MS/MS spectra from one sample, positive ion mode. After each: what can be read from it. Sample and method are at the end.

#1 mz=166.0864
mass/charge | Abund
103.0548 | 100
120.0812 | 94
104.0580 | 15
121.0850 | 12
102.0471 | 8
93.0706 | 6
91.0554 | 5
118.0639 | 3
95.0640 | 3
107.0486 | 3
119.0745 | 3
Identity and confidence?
Tentatively Phenylalanine, NC(Cc1ccccc1)C(=O)O (C9H11NO2, [M+H]+). Confidence 0.67. RT 47 s.
Peaks: 91.0554 C7H7+ loss of C2H5NO2 | 93.0706 C7H9+ loss of C2H3NO2 | 103.0548 C8H7+ loss of CH5NO2 | 120.0812 C8H10N+ loss of CH2O2
Candidates for C9H11NO2 [M+H]+, with the chance of each: Phenylalanine, NC(Cc1ccccc1)C(=O)O: 67% | something else: 33%

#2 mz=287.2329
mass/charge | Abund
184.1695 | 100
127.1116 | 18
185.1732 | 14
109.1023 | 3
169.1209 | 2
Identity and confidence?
Likely carboxymethyl-dimethyl-[3-(octanoylamino)propyl]azanium, CCCCCCCC(=O)NCCC[N+](C)(C)CC(=O)[O-] (C15H30N2O3, [M+H]+). Confidence 0.82. RT 261 s.
Peaks: 127.1116 C8H15O+ | 184.1695 C11H22NO+
Candidates for C15H30N2O3 [M+H]+, with the chance of each: carboxymethyl-dimethyl-[3-(octanoylamino)propyl]azanium, CCCCCCCC(=O)NCCC[N+](C)(C)CC(=O)[O-]: 82% | something else: 18%

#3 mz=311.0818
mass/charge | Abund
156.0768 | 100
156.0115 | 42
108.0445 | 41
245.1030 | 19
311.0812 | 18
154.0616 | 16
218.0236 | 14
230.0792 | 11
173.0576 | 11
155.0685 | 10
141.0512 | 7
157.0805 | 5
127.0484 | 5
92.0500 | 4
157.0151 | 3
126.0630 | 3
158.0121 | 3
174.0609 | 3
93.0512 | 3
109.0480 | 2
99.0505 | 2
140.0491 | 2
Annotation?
Likely Sulfadimethoxine, COc1cc(NS(=O)(=O)c2ccc(N)cc2)nc(OC)n1 (C12H14N4O4S, [M+H]+). Class: Benzene and substituted derivatives. Confidence 0.78. RT 279 s.
Peaks: 92.0500 C6H6N+ | 108.0445 C6H6NO+ | 127.0484 C5H7N2O2+ | 154.0616 C6H8N3O2+ | 156.0115 C6H6NO2S+ | 156.0768 C6H10N3O2+ | 218.0236 C6H8N3O4S+ loss of C6H7N | 245.1030 C12H13N4O2+ loss of H2O2S | 311.0812 precursor
Candidates for C12H14N4O4S [M+H]+, with the chance of each: Sulfadimethoxine, COc1cc(NS(=O)(=O)c2ccc(N)cc2)nc(OC)n1: 78% | sulphamoprine, COc1cc(OC)nc(NS(=O)(=O)c2ccc(N)cc2)n1: 9% | Sulfadoxine, COc1ncnc(NS(=O)(=O)c2ccc(N)cc2)c1OC: 5% | something else: 8%

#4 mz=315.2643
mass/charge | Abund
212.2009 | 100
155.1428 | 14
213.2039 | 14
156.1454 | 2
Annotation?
Tentatively 2-[3-(decanoylamino)propyl-dimethylazaniumyl]acetate, CCCCCCCCCC(=O)NCCC[N+](C)(C)CC(=O)[O-] (C17H34N2O3, [M+H]+). Confidence 0.54. RT 320 s.
Peaks: 155.1428 C10H19O+ | 212.2009 C13H26NO+
Candidates for C17H34N2O3 [M+H]+, with the chance of each: 2-[3-(decanoylamino)propyl-dimethylazaniumyl]acetate, CCCCCCCCCC(=O)NCCC[N+](C)(C)CC(=O)[O-]: 54% | something else: 46%

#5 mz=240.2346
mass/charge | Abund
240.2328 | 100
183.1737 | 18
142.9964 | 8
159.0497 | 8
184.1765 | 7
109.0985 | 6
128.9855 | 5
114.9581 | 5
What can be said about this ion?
Ion formula probably C15H30NO+. This scan alone may not settle the call. RT 367 s.

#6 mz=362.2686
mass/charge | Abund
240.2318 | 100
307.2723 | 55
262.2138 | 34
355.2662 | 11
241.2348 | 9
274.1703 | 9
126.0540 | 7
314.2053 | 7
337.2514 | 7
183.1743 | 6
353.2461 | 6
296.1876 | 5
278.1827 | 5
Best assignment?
Ion formula probably C20H37NNaO3+. Another ion of the same compound would help confirm this. Confidence 0.76. RT 368 s.
Peaks: 183.1743 C12H23O+ | 240.2318 C15H30NO+

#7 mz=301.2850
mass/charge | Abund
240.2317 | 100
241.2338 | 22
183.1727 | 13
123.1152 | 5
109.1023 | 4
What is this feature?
[M+H]+ of C17H36N2O2; a weak lead is lauramidopropyl dimethylamine oxide, CCCCCCCCCCCC(=O)NCCC[N+](C)(C)[O-] or something close to it. Class: Fatty Acyls. Confidence 0.61. RT 376 s.
Peaks: 123.1152 C9H15+ | 183.1727 C12H23O+ | 240.2317 C15H30NO+ loss of C2H7NO
Candidates for C17H36N2O2 [M+H]+, with the chance of each: lauramidopropyl dimethylamine oxide, CCCCCCCCCCCC(=O)NCCC[N+](C)(C)[O-]: 61% | something else: 39%

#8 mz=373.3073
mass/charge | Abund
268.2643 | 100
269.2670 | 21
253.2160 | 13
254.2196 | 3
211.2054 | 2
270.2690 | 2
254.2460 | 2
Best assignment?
[M+H]+ of C20H40N2O4; probably CCCCCCCCCCCCCC(=O)NCCN(CCO)CC(=O)O or a near isomer. Class: Carboxylic acids and derivatives. This scan alone may not settle the call. Confidence 0.76. RT 413 s.
Peaks: 253.2160 C16H29O2+ | 268.2643 C17H34NO+
Candidates for C20H40N2O4 [M+H]+, with the chance of each: CCCCCCCCCCCCCC(=O)NCCN(CCO)CC(=O)O: 76% | something else: 24%

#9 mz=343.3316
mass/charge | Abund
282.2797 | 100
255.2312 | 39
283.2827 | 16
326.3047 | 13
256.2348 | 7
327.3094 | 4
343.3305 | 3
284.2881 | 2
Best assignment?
Likely formula C20H42N2O2 ([M+H]+, ion C20H43N2O2+). Confidence 0.98. RT 452 s.
Peaks: 255.2312 C16H31O2+ loss of C4H12N2 | 282.2797 C18H36NO+ loss of C2H7NO | 326.3047 C20H40NO2+ loss of NH3 | 343.3305 precursor
Candidates for C20H42N2O2 [M+H]+, with the chance of each: N-[2-(2-hydroxyethylamino)ethyl]hexadecanamide, CCCCCCCCCCCCCCCC(=O)NCCNCCO: 30% | CCCCCCCCCCCCCCCC(=O)N(CCN)CCO (in silico): 9% | something else: 61%

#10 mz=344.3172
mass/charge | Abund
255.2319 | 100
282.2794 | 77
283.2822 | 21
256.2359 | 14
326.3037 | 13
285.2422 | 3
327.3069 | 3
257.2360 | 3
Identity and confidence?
Ion formula probably C20H42NO3+. Confidence 0.74. RT 453 s.
Peaks: 255.2319 C16H31O2+ loss of C4H11NO | 282.2794 C18H36NO+ loss of C2H6O2 | 326.3037 C20H40NO2+ loss of H2O

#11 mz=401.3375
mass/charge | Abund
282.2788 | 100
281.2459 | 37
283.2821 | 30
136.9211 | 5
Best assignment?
[M+H]+ of C22H44N2O4; a weak lead is CCCCCCCCCCCCCCCC(=O)NCCN(CCO)CC(=O)O or something close to it. Class: Carboxylic acids and derivatives. Confidence 0.62. RT 453 s.
Peaks: 281.2459 C18H33O2+ | 282.2788 C18H36NO+
Candidates for C22H44N2O4 [M+H]+, with the chance of each: CCCCCCCCCCCCCCCC(=O)NCCN(CCO)CC(=O)O: 62% | something else: 38%

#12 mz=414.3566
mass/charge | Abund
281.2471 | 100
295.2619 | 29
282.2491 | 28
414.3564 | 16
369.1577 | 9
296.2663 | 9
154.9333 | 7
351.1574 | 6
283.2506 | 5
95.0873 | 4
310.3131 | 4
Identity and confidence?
Ion formula probably C24H48NO4+. Confidence 0.66. RT 479 s.
Peaks: 281.2471 C18H33O2+ | 295.2619 C19H35O2+ | 414.3564 precursor
Candidates for C24H48NO4 [M]+, with the chance of each: 2-(3-acetyloxyheptadecanoyloxy)ethyl-trimethylazanium, CCCCCCCCCCCCCCC(CC(=O)OCC[N+](C)(C)C)OC(C)=O: 13% | CCCCCCCCCCCCCC(CC(=O)OCC[N+](C)(C)C)OC(=O)CC: 5% | something else: 82%

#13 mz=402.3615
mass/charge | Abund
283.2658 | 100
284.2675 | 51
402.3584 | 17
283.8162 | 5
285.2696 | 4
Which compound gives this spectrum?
Ion formula probably C23H48NO4+. Confidence 0.63. RT 483 s.
Peaks: 283.2658 C18H35O2+ | 402.3584 precursor
Candidates for C23H48NO4 [M]+, with the chance of each: 2-hexadecanoyloxyethyl-bis(2-hydroxyethyl)-methylazanium, CCCCCCCCCCCCCCCC(=O)OCC[N+](C)(CCO)CCO: 47% | something else: 53%

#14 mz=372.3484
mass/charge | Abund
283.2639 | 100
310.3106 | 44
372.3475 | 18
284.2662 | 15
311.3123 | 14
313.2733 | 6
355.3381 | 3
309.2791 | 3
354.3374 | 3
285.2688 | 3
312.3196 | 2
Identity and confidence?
Likely formula C22H45NO3 ([M+H]+, ion C22H46NO3+). Confidence 0.82. RT 493 s.
Peaks: 283.2639 C18H35O2+ loss of C4H11NO | 310.3106 C20H40NO+ loss of C2H6O2 | 313.2733 C19H37O3+ loss of C3H9N | 372.3475 precursor
Candidates for C22H46NO3 [M]+, with the chance of each: 2-hexadecanoyloxyethyl-(2-hydroxyethyl)-dimethylazanium, CCCCCCCCCCCCCCCC(=O)OCC[N+](C)(C)CCO: 11% | something else: 89%

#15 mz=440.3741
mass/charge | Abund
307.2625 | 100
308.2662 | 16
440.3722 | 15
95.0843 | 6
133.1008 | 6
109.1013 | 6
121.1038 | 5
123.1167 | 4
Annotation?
Ion formula probably C26H50NO4+. Confidence 0.57. RT 493 s.
Peaks: 95.0843 C7H11+ | 109.1013 C8H13+ | 123.1167 C9H15+ | 307.2625 C20H35O2+ | 440.3722 precursor
Candidates for C26H50NO4 [M]+, with the chance of each: CCCCCC=CCC=CCCCCCCCC(=O)OCC[N+](C)(C)CCOCCO (in silico): 17% | something else: 83%

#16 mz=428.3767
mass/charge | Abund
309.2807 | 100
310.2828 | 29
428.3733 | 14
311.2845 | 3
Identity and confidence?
[M]+ of C25H50NO4; a weak lead is CCCCCCCCC=CCCCCCCCC(=O)OCC[N+](C)(CCO)CCO or something close to it. Confidence 0.59. RT 496 s.
Peaks: 309.2807 C20H37O2+ | 428.3733 precursor
Candidates for C25H50NO4 [M]+, with the chance of each: CCCCCCCCC=CCCCCCCCC(=O)OCC[N+](C)(CCO)CCO: 59% | something else: 41%

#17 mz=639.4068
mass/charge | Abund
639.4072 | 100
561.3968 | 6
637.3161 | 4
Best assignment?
Ion formula probably C33H60NaO10+. This scan alone may not settle the call. RT 499 s.

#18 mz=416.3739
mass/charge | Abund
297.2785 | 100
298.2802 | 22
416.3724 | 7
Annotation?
Ion formula probably C24H50NO4+. Confidence 0.75. RT 504 s.
Peaks: 297.2785 C19H37O2+ | 416.3724 precursor
Candidates for C24H50NO4 [M]+, with the chance of each: CCCCCCCCCCCCCCCCC(=O)OCC[N+](C)(CCO)CCO (in silico): 11% | something else: 89%

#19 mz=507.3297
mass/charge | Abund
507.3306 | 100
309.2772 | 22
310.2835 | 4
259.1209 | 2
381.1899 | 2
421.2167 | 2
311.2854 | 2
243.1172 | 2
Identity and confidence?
Likely CCCCCCCC(=O)OC1CCC2(C)OC2C(O)C2=C(C)C(=O)OC2(OC)CC(C)=CCCC1C (C29H46O7, [M+H]+). This scan alone may not settle the call. Confidence 0.73. RT 507 s.
Peaks: 243.1172 C19H15+ | 309.2772 C20H37O2+ | 381.1899 C20H29O7+ | 507.3306 precursor
Candidates for C29H46O7 [M+H]+, with the chance of each: CCCCCCCC(=O)OC1CCC2(C)OC2C(O)C2=C(C)C(=O)OC2(OC)CC(C)=CCCC1C: 73% | something else: 27%

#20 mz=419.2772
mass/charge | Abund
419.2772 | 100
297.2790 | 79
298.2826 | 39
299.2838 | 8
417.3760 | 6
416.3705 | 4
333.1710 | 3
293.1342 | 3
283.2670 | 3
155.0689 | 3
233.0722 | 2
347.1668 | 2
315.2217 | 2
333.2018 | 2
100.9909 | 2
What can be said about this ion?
Ion formula probably C23H40NaO5+. Another ion of the same compound would help confirm this. Confidence 0.64. RT 507 s.
Peaks: 293.1342 C14H22NaO5+ | 297.2790 C19H37O2+ | 333.1710 C17H26NaO5+ loss of C6H14 | 419.2772 precursor

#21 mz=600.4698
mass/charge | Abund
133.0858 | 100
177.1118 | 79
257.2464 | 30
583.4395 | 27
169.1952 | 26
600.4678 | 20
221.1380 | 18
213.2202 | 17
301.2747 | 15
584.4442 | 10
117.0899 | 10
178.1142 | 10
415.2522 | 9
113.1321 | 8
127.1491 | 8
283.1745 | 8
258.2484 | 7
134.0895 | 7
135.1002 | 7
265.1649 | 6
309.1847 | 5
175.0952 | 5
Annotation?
[M+NH4]+ of C30H62O10; a weak lead is Polidocanol, CCCCCCCCCCCCOCCOCCOCCOCCOCCOCCOCCOCCOCCO or something close to it. Class: Organooxygen compounds. Confidence 0.58. RT 514 s.
Peaks: 113.1321 C8H17+ | 117.0899 C6H13O2+ | 127.1491 C9H19+ | 135.1002 C6H15O3+ | 169.1952 C12H25+ | 175.0952 C8H15O4+ | 213.2202 C14H29O+ | 221.1380 C10H21O5+ | 257.2464 C16H33O2+ | 265.1649 C12H25O6+ | 283.1745 C12H27O7+ | 301.2747 C18H37O3+ | 415.2522 C18H39O10+ | 583.4395 C30H63O10+ loss of NH3 | 600.4678 precursor
Candidates for C30H62O10 [M+NH4]+, with the chance of each: Polidocanol, CCCCCCCCCCCCOCCOCCOCCOCCOCCOCCOCCOCCOCCO: 58% | something else: 42%

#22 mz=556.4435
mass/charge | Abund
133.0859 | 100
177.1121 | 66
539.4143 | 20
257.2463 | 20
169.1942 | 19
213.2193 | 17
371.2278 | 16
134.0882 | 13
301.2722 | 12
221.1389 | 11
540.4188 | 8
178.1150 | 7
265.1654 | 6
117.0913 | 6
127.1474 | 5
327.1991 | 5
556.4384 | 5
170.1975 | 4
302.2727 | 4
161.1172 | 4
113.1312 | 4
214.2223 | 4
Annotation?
[M+NH4]+ of C28H58O9; a weak lead is Octaethylene glycol monododecyl ether, CCCCCCCCCCCCOCCOCCOCCOCCOCCOCCOCCOCCO or something close to it. Class: Organooxygen compounds. Confidence 0.60. RT 516 s.
Peaks: 113.1312 C8H17+ | 117.0913 C6H13O2+ | 127.1474 C9H19+ | 161.1172 C8H17O3+ | 169.1942 C12H25+ | 213.2193 C14H29O+ | 221.1389 C10H21O5+ | 257.2463 C16H33O2+ | 265.1654 C12H25O6+ | 301.2722 C18H37O3+ | 327.1991 C14H31O8+ | 371.2278 C16H35O9+ | 539.4143 C28H59O9+ loss of NH3 | 556.4384 precursor
Candidates for C28H58O9 [M+NH4]+, with the chance of each: Octaethylene glycol monododecyl ether, CCCCCCCCCCCCOCCOCCOCCOCCOCCOCCOCCOCCO: 60% | something else: 40%

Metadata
Species named by the depositors: Homo sapiens
Acquired on: maXis
Preparation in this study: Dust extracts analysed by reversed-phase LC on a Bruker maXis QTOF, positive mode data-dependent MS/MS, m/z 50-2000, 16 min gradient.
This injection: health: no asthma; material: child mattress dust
Study: Mattress Dust
